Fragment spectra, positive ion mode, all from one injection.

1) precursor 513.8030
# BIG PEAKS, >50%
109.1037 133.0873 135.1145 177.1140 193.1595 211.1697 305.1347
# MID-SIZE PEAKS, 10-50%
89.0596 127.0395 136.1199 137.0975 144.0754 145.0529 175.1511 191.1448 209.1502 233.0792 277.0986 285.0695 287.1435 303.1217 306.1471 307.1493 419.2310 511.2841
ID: Low-mass fragments fit 144.0754 C5H10N3O2+, 89.0596 C4H9O2+. RT = 3.9 min

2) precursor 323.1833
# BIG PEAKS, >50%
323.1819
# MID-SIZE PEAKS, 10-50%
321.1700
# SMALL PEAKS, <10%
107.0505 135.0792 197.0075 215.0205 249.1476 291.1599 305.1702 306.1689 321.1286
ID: C16H28NaO5+; most likely C16H28O5 as [M+Na]+. No structure assigned. RT = 4.1 min

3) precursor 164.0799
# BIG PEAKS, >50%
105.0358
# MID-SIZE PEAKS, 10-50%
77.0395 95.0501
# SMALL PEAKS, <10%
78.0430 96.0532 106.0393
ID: Tentative composition C10H11O2+. What was isolated is the M+1 isotope of that ion. RT = 4.5 min

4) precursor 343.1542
# BIG PEAKS, >50%
105.0340 [C7H5O+] 163.0764 [C10H11O2+]
# MID-SIZE PEAKS, 10-50%
106.0376
# SMALL PEAKS, <10%
95.0505 [C6H7O+] 109.0700 125.0623 147.0826 149.0967 [C10H13O+] 164.0809 223.1344 [C13H19O3+] 249.1832
ID: [M+H]+ of C20H22O5; best candidate, uncertain: Di(propylene glycol) dibenzoate, CC(COCC(C)OC(=O)c1ccccc1)OC(=O)c1ccccc1. Likely class: Benzene and substituted derivatives. (p = 0.60). RT = 4.5 min.
Possible structures for C20H22O5 [M+H]+ (probability): Di(propylene glycol) dibenzoate, CC(COCC(C)OC(=O)c1ccccc1)OC(=O)c1ccccc1: 0.60 | 2-(2-benzoyloxypropoxy)propyl benzoate, CC(COC(=O)c1ccccc1)OCC(C)OC(=O)c1ccccc1: 0.11 | 3-(3-benzoyloxypropoxy)propyl benzoate, O=C(OCCCOCCCOC(=O)c1ccccc1)c1ccccc1: 0.10 | 2-(1-benzoyloxypropan-2-yloxy)propyl benzoate, CC(COC(=O)c1ccccc1)OC(C)COC(=O)c1ccccc1: 0.09 | other: 0.10

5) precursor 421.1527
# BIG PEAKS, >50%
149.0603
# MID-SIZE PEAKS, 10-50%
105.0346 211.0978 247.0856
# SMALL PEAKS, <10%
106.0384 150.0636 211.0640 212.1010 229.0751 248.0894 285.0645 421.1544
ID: Formula candidates: C22H21N4O5+ (100% of fragment height). RT = 3.8 min

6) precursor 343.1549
# BIG PEAKS, >50%
105.0343 [C7H5O+] 163.0766 [C10H11O2+]
# MID-SIZE PEAKS, 10-50%
106.0398 164.0786
# SMALL PEAKS, <10%
135.0811 149.0594 153.0929 181.0535 277.0934 341.1980
ID: [M+H]+ of C20H22O5; best candidate, uncertain: Di(propylene glycol) dibenzoate, CC(COCC(C)OC(=O)c1ccccc1)OC(=O)c1ccccc1. Likely class: Benzene and substituted derivatives. (p = 0.60). RT = 4.0 min.
Possible structures for C20H22O5 [M+H]+ (probability): Di(propylene glycol) dibenzoate, CC(COCC(C)OC(=O)c1ccccc1)OC(=O)c1ccccc1: 0.60 | 2-(2-benzoyloxypropoxy)propyl benzoate, CC(COC(=O)c1ccccc1)OCC(C)OC(=O)c1ccccc1: 0.11 | 3-(3-benzoyloxypropoxy)propyl benzoate, O=C(OCCCOCCCOC(=O)c1ccccc1)c1ccccc1: 0.10 | 2-(1-benzoyloxypropan-2-yloxy)propyl benzoate, CC(COC(=O)c1ccccc1)OC(C)COC(=O)c1ccccc1: 0.09 | other: 0.10

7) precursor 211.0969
# BIG PEAKS, >50%
105.0345 [C7H5O+ benzoyl] 149.0604 [C9H9O2+ from *CCOC(=O)c1ccccc1]
# MID-SIZE PEAKS, 10-50%
95.0504 [C6H7O+]
# SMALL PEAKS, <10%
105.0715 106.0389
ID: Likely 2-(2-Hydroxyethoxy)ethyl benzoate, O=C(OCCOCCO)c1ccccc1 (C11H14O4, [M+H]+). Likely class: Benzene and substituted derivatives. (p = 0.75). RT = 4.5 min.
Possible structures for C11H14O4 [M+H]+ (probability): 2-(2-Hydroxyethoxy)ethyl benzoate, O=C(OCCOCCO)c1ccccc1: 0.75 | other: 0.25

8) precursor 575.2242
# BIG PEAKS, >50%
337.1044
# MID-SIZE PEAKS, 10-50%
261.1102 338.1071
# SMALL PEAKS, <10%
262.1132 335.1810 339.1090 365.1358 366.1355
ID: Tentative composition C31H36NaO9+. (p = 0.60). RT = 4.4 min

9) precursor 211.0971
# BIG PEAKS, >50%
105.0346 [C7H5O+ benzoyl] 149.0607 [C9H9O2+ from *CCOC(=O)c1ccccc1]
# MID-SIZE PEAKS, 10-50%
95.0499 [C6H7O+]
# SMALL PEAKS, <10%
77.0363 83.0492 105.0735 106.0384 150.0637
ID: Likely 2-(2-Hydroxyethoxy)ethyl benzoate, O=C(OCCOCCO)c1ccccc1 (C11H14O4, [M+H]+). Likely class: Benzene and substituted derivatives. (p = 0.75). RT = 4.0 min.
Possible structures for C11H14O4 [M+H]+ (probability): 2-(2-Hydroxyethoxy)ethyl benzoate, O=C(OCCOCCO)c1ccccc1: 0.75 | other: 0.25

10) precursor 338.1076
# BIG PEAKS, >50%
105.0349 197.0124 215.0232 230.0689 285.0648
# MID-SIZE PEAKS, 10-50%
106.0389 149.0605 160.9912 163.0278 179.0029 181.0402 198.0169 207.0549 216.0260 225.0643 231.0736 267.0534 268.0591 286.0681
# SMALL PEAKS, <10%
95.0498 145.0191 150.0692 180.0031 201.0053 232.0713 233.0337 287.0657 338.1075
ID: Tentative composition C18H18NaO5+. What was isolated is the M+1 isotope of that ion. RT = 3.8 min

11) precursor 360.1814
# BIG PEAKS, >50%
105.0338 [C7H5O+] 163.0765 [C10H11O2+]
# MID-SIZE PEAKS, 10-50%
164.0773
# SMALL PEAKS, <10%
106.0366 109.0623 125.0960 [C8H13O+] 127.0757 [C7H11O2+] 215.0203
ID: [M+NH4]+ of C20H22O5; best candidate, uncertain: Di(propylene glycol) dibenzoate, CC(COCC(C)OC(=O)c1ccccc1)OC(=O)c1ccccc1. Likely class: Benzene and substituted derivatives. (p = 0.62). RT = 4.1 min.
Possible structures for C20H22O5 [M+NH4]+ (probability): Di(propylene glycol) dibenzoate, CC(COCC(C)OC(=O)c1ccccc1)OC(=O)c1ccccc1: 0.62 | 2-(2-benzoyloxypropoxy)propyl benzoate, CC(COC(=O)c1ccccc1)OCC(C)OC(=O)c1ccccc1: 0.14 | 2-(1-benzoyloxypropan-2-yloxy)propyl benzoate, CC(COC(=O)c1ccccc1)OC(C)COC(=O)c1ccccc1: 0.06 | 3-(3-benzoyloxypropoxy)propyl benzoate, O=C(OCCCOCCCOC(=O)c1ccccc1)c1ccccc1: 0.04 | other: 0.14

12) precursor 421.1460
# BIG PEAKS, >50%
421.1454 [C19H26NaO9+ (precursor)]
# MID-SIZE PEAKS, 10-50%
105.0336 [C7H5O+] 149.0611 [C9H9O2+] 258.1034 419.2405
# SMALL PEAKS, <10%
152.9935 155.1069 [C9H15O2+] 163.0759 [C10H11O2+] 193.0822 [C9H14NaO3+] 215.0246 261.1108 295.0818 311.0594 313.0929 419.1775
ID: Tentative composition C19H26NaO9+. This scan alone may not settle the call. (p = 0.74). RT = 4.5 min

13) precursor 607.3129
# BIG PEAKS, >50%
387.2042
# MID-SIZE PEAKS, 10-50%
261.1084 [C10H17N2O6+] 365.1345 [C17H21N2O7+] 366.1407 369.1946 370.1993 388.2095
# SMALL PEAKS, <10%
189.1142 229.0726 247.0835 262.1125 269.1079 270.1216 277.2179 287.1168 288.1211 333.1690 351.1835 352.1833 353.2308 365.0959 367.1401 367.2081 371.1978 389.2103 605.2670 605.3585 607.3107 [C33H43N4O7+ (precursor)]
ID: C33H43N4O7+; most likely C33H42N4O7 as [M+H]+. No structure assigned. This scan alone may not settle the call. (p = 0.72). RT = 4.7 min

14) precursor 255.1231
# BIG PEAKS, >50%
105.0354 [C7H5O+ benzoyl] 149.0603 [C9H9O2+ from *CCOC(=O)c1ccccc1]
# MID-SIZE PEAKS, 10-50%
150.0630
# SMALL PEAKS, <10%
95.0496 [C6H7O+] 106.0378 111.0445 [C6H7O2+] 121.0294 [C7H5O2+ from *OC(=O)c1ccccc1] 145.1016 [C11H13+] 151.0746 [C9H11O2+ from *CCOC(=O)c1ccccc1] 230.0474
ID: Likely 2-[2-(2-hydroxyethoxy)ethoxy]ethyl benzoate, O=C(OCCOCCOCCO)c1ccccc1 (C13H18O5, [M+H]+). Likely class: Benzene and substituted derivatives. (p = 0.78). RT = 3.9 min.
Possible structures for C13H18O5 [M+H]+ (probability): 2-[2-(2-hydroxyethoxy)ethoxy]ethyl benzoate, O=C(OCCOCCOCCO)c1ccccc1: 0.78 | other: 0.22

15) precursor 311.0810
# BIG PEAKS, >50%
156.0776 [C6H10N3O2+ from *Nc1cc(OC)nc(OC)n1]
# MID-SIZE PEAKS, 10-50%
92.0505 [C6H6N+ from *c1ccc(N)cc1] 108.0448 [C6H6NO+] 149.0605 [C9H9O2+] 154.0620 [C6H8N3O2+ from *Nc1cc(OC)nc(OC)n1] 156.0123 [C6H6NO2S+ from *S(=O)(=O)c1ccc(N)cc1] 245.1033 [C12H13N4O2+ loss of H2O2S] 311.0807 [C12H15N4O4S+ (precursor)]
# SMALL PEAKS, <10%
93.0574 105.0345 [C7H5O+] 109.0495 110.0602 120.0558 125.0591 127.0516 139.0445 141.0525 155.0695 [C8H11O3+] 157.0131 157.0807 158.0072 173.0593 191.0613 209.0706 215.0211 218.0235 [C6H8N3O4S+ from *S(=O)(=O)Nc1cc(OC)nc(OC)n1] 230.0819 236.0363
ID: Likely Sulfadimethoxine, COc1cc(NS(=O)(=O)c2ccc(N)cc2)nc(OC)n1 (C12H14N4O4S, [M+H]+). (p = 0.78). RT = 3.9 min.
Possible structures for C12H14N4O4S [M+H]+ (probability): Sulfadimethoxine, COc1cc(NS(=O)(=O)c2ccc(N)cc2)nc(OC)n1: 0.78 | sulphamoprine, COc1cc(OC)nc(NS(=O)(=O)c2ccc(N)cc2)n1: 0.09 | Sulfadoxine, COc1ncnc(NS(=O)(=O)c2ccc(N)cc2)c1OC: 0.05 | other: 0.08

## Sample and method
Source: Homo sapiens
Instrument: maXis
Study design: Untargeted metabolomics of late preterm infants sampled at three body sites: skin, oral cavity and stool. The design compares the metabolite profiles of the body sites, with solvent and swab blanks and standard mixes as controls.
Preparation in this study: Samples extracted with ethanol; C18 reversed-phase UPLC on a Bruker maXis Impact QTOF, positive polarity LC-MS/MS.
Clinical group: healthy late preterm infant
Material: skin swab
Method: C18 RP-UPLC maXis Impact positive mode
Tags: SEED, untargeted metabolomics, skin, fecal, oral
